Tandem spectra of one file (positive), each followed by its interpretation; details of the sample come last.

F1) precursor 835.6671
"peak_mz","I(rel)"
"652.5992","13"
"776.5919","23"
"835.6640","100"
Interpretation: C47H93N2NaO6P+; most likely C47H93N2O6P as [M+Na]+. No structure assigned. Estimated probability 0.75. Retention 480 s.
Fragment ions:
  835.6640: C47H93N2NaO6P+ (precursor)
  776.5919: C44H84NNaO6P+ (C3H9N lost)

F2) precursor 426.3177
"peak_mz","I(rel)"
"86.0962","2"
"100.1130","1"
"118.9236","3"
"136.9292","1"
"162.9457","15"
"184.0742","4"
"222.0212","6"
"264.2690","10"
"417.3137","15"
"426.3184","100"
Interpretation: Low-mass fragments fit 100.1130 C6H14N+, 86.0962 C5H12N+. Retention 479 s.

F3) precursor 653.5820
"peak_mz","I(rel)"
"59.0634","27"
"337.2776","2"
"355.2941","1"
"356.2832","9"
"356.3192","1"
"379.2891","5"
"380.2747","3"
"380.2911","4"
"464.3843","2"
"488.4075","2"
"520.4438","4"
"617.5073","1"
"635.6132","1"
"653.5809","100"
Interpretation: Ion formula C39H77N2O5+; adduct and structure open. This ion alone may not settle the call. Retention 479 s.

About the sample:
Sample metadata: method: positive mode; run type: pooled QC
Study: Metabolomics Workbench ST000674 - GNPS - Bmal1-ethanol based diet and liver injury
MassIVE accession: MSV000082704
